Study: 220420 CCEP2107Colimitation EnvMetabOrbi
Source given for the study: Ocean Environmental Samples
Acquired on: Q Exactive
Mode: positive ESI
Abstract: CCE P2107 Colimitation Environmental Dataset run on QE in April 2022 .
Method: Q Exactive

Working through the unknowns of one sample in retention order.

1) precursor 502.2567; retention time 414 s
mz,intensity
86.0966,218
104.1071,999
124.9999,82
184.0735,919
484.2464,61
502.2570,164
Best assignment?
Likely the lipid PC 16:4 (C24H40NO8P, [M+H]+). Estimated probability 0.79.
Assigned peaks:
502.2570: C24H41NO8P+ precursor
484.2464: C24H39NO7P+
184.0735: C5H15NO4P+
124.9999: C2H6O4P+
104.1071: C5H14NO+
86.0966: C5H12N+

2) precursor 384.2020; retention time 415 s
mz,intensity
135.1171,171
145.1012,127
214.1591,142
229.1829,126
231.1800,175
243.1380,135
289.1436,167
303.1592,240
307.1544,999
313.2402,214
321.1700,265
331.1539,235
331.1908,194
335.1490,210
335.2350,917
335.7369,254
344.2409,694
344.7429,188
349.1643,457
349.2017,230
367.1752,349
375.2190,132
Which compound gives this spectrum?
C19H30NO7+; most likely C19H26O7 as [M+NH4]+. No structure assigned. Estimated probability 0.89.
Assigned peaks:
367.1752: C19H27O7+
349.1643: C19H25O6+
335.1490: C18H23O6+
331.1539: C19H23O5+
321.1700: C18H25O5+
307.1544: C17H23O5+
303.1592: C18H23O4+
289.1436: C17H21O4+
243.1380: C16H19O2+
229.1829: C16H23N+•
214.1591: C15H20N+
135.1171: C10H15+

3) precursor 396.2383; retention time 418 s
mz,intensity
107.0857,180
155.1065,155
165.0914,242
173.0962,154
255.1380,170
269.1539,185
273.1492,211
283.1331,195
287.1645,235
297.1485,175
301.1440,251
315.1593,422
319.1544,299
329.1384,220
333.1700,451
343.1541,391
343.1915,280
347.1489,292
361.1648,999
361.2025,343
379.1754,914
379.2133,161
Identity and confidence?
C21H34NO6+; most likely C21H30O6 as [M+NH4]+. No structure assigned. Estimated probability 0.96.
Assigned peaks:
343.1915: C21H27O4+
333.1700: C19H25O5+
319.1544: C18H23O5+
315.1593: C19H23O4+
301.1440: C18H21O4+
297.1485: C19H21O3+
287.1645: C18H23O3+
283.1331: C18H19O3+
269.1539: C18H21O2+
173.0962: C12H13O+
165.0914: C10H13O2+
155.1065: C9H15O2+
107.0857: C8H11+

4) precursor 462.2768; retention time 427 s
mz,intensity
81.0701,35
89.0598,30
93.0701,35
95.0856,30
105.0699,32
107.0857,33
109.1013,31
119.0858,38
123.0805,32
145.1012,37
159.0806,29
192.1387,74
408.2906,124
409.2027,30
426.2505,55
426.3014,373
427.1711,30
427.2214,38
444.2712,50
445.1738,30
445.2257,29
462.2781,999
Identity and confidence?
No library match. No formula scored well. Losses from the precursor: HCl to 426.3014. Fragments with one fitting formula: 123.0805 C8H11O+, 119.0858 C9H11+, 109.1013 C8H13+, 107.0857 C8H11+, 105.0699 C8H9+, 95.0856 C7H11+, 93.0701 C7H9+, 89.0598 C4H9O2+, 81.0701 C6H9+.

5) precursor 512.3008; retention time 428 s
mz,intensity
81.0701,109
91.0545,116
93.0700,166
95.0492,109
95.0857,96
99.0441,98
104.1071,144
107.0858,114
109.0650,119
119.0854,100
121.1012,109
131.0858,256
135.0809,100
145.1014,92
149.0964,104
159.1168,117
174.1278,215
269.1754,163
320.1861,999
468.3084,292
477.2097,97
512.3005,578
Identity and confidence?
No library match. Formula candidates: C30H42NO6+ (89% of fragment height). Under C30H42NO6+: main product ions: 320.1861 C18H26NO4+, 269.1754 C15H25O4+, 174.1278 C12H16N+, 159.1168 C12H15+, 149.0964 C10H13O+, 135.0809 C9H11O+, 131.0858 C10H11+, 119.0854 C9H11+, 109.0650 C7H9O+, 107.0858 C8H11+, 104.1071 C5H14NO+, 99.0441 C5H7O2+, 95.0857 C7H11+, 95.0492 C6H7O+, 93.0700 C7H9+, 91.0545 C7H7+, 81.0701 C6H9+.

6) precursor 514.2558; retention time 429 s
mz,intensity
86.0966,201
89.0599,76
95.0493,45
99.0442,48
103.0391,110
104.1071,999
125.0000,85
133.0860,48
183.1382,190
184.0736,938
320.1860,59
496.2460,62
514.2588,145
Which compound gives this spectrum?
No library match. Formula candidates: C25H41NO8P+ (100% of fragment height); C27H36N3O7+ (95% of fragment height). The first would be C25H40NO8P as [M+H]+. Under C25H41NO8P+: fragments: 496.2460 C25H39NO7P+, 320.1860 C18H26NO4+, 184.0736 C5H15NO4P+, 183.1382 C11H19O2+, 125.0000 C2H6O4P+, 104.1071 C5H14NO+, 103.0391 C4H7O3+, 99.0442 C5H7O2+, 95.0493 C6H7O+, 89.0599 C4H9O2+, 86.0966 C5H12N+.

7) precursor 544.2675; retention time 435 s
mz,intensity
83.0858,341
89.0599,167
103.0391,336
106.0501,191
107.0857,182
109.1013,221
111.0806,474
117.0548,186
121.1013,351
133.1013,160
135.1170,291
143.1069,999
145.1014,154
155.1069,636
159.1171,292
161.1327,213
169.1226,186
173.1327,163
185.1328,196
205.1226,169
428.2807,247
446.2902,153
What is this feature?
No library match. Formula candidates: C26H43NO9P+ (95% of fragment height). The first would be C26H42NO9P as [M+H]+. Under C26H43NO9P+: peaks explained: 446.2902 C26H40NO5+, 205.1226 C13H17O2+, 185.1328 C14H17+, 173.1327 C13H17+, 169.1226 C10H17O2+, 161.1327 C12H17+, 159.1171 C12H15+, 155.1069 C9H15O2+, 143.1069 C8H15O2+, 135.1170 C10H15+, 117.0548 C5H9O3+, 111.0806 C7H11O+, 109.1013 C8H13+, 107.0857 C8H11+, 106.0501 C3H8NO3+, 103.0391 C4H7O3+, 89.0599 C4H9O2+, 83.0858 C6H11+. Losses from the precursor: H3PO4 to 446.2902.

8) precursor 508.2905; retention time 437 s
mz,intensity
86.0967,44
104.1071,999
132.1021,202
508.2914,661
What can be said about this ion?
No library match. Formula candidates: C27H42NO8+ (92% of fragment height). Fragments with one fitting formula: 132.1021 C6H14NO2+, 104.1071 C5H14NO+. Commonly read as 104.1071 (choline), though other structures fit.

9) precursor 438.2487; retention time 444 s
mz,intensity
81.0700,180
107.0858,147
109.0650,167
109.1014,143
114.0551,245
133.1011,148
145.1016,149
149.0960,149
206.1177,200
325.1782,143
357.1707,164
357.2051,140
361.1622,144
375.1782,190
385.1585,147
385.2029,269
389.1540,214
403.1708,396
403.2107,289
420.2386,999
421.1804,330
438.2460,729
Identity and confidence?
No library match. No formula scored well. Losses from the precursor: H2O to 420.2386, H2O + NH3 to 403.2107. Fragments with one fitting formula: 149.0960 C10H13O+, 114.0551 C5H8NO2+, 109.1014 C8H13+, 109.0650 C7H9O+, 107.0858 C8H11+, 81.0700 C6H9+.

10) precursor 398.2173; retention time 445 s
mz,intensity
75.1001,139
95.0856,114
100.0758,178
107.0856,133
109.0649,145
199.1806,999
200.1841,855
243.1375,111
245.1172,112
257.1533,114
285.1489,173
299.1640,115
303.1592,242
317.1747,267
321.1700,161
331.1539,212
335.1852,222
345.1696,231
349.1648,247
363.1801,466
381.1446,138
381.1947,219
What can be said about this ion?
C20H32NO7+; most likely C20H28O7 as [M+NH4]+. No structure assigned. Estimated probability 0.93.
Assigned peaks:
363.1801: C20H27O6+
349.1648: C19H25O6+
345.1696: C20H25O5+
335.1852: C19H27O5+
331.1539: C19H23O5+
321.1700: C18H25O5+
317.1747: C19H25O4+
303.1592: C18H23O4+
299.1640: C19H23O3+
285.1489: C18H21O3+
257.1533: C17H21O2+
109.0649: C7H9O+
107.0856: C8H11+
95.0856: C7H11+

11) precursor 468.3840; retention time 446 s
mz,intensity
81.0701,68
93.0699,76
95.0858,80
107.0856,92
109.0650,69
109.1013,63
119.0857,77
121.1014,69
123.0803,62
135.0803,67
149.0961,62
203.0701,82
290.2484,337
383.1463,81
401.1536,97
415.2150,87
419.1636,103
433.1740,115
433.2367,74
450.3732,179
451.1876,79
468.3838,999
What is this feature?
Ion formula probably C31H50NO2+. Estimated probability 0.75.
Assigned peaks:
468.3838: C31H50NO2+ precursor
450.3732: C31H48NO+
290.2484: C19H32NO+
149.0961: C10H13O+
135.0803: C9H11O+
123.0803: C8H11O+
119.0857: C9H11+
109.1013: C8H13+
109.0650: C7H9O+
107.0856: C8H11+
95.0858: C7H11+
93.0699: C7H9+
81.0701: C6H9+

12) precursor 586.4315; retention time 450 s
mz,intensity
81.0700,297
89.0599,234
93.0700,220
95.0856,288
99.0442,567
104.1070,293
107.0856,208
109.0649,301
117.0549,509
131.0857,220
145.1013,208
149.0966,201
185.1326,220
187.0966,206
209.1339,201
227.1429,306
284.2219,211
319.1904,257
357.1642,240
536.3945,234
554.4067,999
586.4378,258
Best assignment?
Ion formula probably C32H60NO8+. Estimated probability 0.72.
Assigned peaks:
586.4378: C32H60NO8+ precursor
554.4067: C31H56NO7+
536.3945: C31H54NO6+
319.1904: C19H27O4+
284.2219: C16H30NO3+
227.1429: C16H19O+
187.0966: C9H15O4+
185.1326: C14H17+
149.0966: C10H13O+
131.0857: C10H11+
117.0549: C5H9O3+
109.0649: C7H9O+
107.0856: C8H11+
104.1070: C5H14NO+
99.0442: C5H7O2+
95.0856: C7H11+
93.0700: C7H9+
81.0700: C6H9+

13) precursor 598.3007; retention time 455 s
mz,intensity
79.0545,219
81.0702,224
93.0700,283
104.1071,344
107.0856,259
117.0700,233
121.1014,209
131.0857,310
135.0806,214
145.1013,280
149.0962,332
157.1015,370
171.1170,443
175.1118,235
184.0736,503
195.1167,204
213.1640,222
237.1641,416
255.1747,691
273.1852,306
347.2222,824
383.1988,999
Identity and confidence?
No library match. No formula scored well. Fragments with one fitting formula: 171.1170 C13H15+, 157.1015 C12H13+, 149.0962 C10H13O+, 135.0806 C9H11O+, 131.0857 C10H11+, 117.0700 C9H9+, 107.0856 C8H11+, 104.1071 C5H14NO+, 93.0700 C7H9+, 81.0702 C6H9+, 79.0545 C6H7+. Commonly read as 104.1071 (choline), though other structures fit.

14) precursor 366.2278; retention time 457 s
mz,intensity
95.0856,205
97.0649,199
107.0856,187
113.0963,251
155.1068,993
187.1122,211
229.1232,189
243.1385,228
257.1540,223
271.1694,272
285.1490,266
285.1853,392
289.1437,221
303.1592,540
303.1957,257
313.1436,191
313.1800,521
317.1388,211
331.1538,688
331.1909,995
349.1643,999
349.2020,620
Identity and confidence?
C20H32NO5+; most likely C20H28O5 as [M+NH4]+. No structure assigned. Estimated probability 0.97.
Assigned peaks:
349.2020: C20H29O5+
331.1909: C20H27O4+
313.1800: C20H25O3+
303.1957: C19H27O3+
303.1592: C18H23O4+
289.1437: C17H21O4+
285.1853: C19H25O2+
285.1490: C18H21O3+
271.1694: C18H23O2+
257.1540: C17H21O2+
187.1122: C13H15O+
155.1068: C9H15O2+
113.0963: C7H13O+
107.0856: C8H11+
97.0649: C6H9O+
95.0856: C7H11+

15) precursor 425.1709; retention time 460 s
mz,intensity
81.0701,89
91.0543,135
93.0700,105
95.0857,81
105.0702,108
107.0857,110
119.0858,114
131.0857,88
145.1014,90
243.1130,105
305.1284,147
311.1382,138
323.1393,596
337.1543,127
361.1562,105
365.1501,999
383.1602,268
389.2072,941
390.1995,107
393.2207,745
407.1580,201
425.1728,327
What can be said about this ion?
C23H25N2O6+; most likely C23H24N2O6 as [M+H]+. No structure assigned. This scan alone may not settle the call. Estimated probability 0.80.
Assigned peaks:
425.1728: C23H25N2O6+ precursor
383.1602: C21H23N2O5+
365.1501: C21H21N2O4+
337.1543: C20H21N2O3+
323.1393: C19H19N2O3+
305.1284: C19H17N2O2+
243.1130: C14H15N2O2+
131.0857: C10H11+
119.0858: C9H11+
107.0857: C8H11+
105.0702: C8H9+
95.0857: C7H11+
93.0700: C7H9+
91.0543: C7H7+
81.0701: C6H9+

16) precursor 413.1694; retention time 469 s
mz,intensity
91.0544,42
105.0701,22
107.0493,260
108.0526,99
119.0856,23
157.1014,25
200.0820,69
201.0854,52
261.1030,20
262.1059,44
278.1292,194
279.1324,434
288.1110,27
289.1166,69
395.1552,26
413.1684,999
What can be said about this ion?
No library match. No formula scored well. Fragments with one fitting formula: 157.1014 C12H13+, 119.0856 C9H11+, 107.0493 C7H7O+, 105.0701 C8H9+, 91.0544 C7H7+.

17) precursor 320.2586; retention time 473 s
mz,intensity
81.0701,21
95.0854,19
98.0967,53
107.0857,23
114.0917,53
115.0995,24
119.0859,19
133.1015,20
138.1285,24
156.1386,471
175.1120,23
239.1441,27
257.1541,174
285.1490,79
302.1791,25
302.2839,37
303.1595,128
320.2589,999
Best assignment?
C20H34NO2+; most likely C20H33NO2 as [M+H]+. No structure assigned. Estimated probability 0.86.
Assigned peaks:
320.2589: C20H34NO2+ precursor
175.1120: C12H15O+
156.1386: C9H18NO+
138.1285: C9H16N+
119.0859: C9H11+
114.0917: C6H12NO+
107.0857: C8H11+
98.0967: C6H12N+
95.0854: C7H11+
81.0701: C6H9+

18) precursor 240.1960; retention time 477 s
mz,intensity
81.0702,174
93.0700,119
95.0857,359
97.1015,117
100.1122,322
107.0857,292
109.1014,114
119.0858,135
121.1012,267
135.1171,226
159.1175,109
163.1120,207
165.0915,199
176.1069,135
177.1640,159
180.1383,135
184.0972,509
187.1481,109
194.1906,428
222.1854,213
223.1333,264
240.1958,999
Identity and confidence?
Composition C14H26NO2+; not identified further. Estimated probability 0.98.
Assigned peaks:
240.1958: C14H26NO2+ precursor
222.1854: C14H24NO+
194.1906: C13H24N+
187.1481: C14H19+
180.1383: C11H18NO+
177.1640: C13H21+
163.1120: C11H15O+
159.1175: C12H15+
135.1171: C10H15+
119.0858: C9H11+
109.1014: C8H13+
107.0857: C8H11+
100.1122: C6H14N+
97.1015: C7H13+
95.0857: C7H11+
93.0700: C7H9+
81.0702: C6H9+

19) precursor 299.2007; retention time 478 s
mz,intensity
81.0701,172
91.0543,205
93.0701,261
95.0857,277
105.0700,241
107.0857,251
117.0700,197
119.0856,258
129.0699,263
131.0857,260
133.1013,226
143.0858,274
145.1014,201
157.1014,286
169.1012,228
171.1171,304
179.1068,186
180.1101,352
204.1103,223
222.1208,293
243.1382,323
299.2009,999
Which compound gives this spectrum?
Composition C20H27O2+; not identified further. Estimated probability 0.98.
Assigned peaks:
299.2009: C20H27O2+ precursor
243.1382: C16H19O2+
179.1068: C11H15O2+
171.1171: C13H15+
169.1012: C13H13+
157.1014: C12H13+
143.0858: C11H11+
131.0857: C10H11+
129.0699: C10H9+
119.0856: C9H11+
117.0700: C9H9+
107.0857: C8H11+
105.0700: C8H9+
95.0857: C7H11+
93.0701: C7H9+
91.0543: C7H7+
81.0701: C6H9+

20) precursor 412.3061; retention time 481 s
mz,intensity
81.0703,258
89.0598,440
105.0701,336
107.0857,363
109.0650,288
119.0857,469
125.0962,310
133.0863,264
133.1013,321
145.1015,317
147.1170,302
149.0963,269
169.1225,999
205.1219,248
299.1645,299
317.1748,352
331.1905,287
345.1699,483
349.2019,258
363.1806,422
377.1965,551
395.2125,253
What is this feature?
C23H42NO5+; most likely C23H38O5 as [M+NH4]+. No structure assigned. Estimated probability 0.74.
Assigned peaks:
205.1219: C13H17O2+
169.1225: C10H17O2+
149.0963: C10H13O+
147.1170: C11H15+
125.0962: C8H13O+
119.0857: C9H11+
109.0650: C7H9O+
107.0857: C8H11+
105.0701: C8H9+
81.0703: C6H9+

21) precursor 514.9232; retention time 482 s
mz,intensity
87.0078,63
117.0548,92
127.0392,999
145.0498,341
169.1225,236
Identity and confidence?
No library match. No formula scored well. Fragments with one fitting formula: 169.1225 C10H17O2+, 145.0498 C6H9O4+, 127.0392 C6H7O3+, 117.0548 C5H9O3+, 87.0078 C3H3O3+.

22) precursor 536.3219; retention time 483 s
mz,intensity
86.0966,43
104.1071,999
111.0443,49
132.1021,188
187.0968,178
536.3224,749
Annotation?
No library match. Formula candidates: C29H46NO8+ (96% of fragment height). Under C29H46NO8+: fragment formulas: 187.0968 C9H15O4+, 111.0443 C6H7O2+.
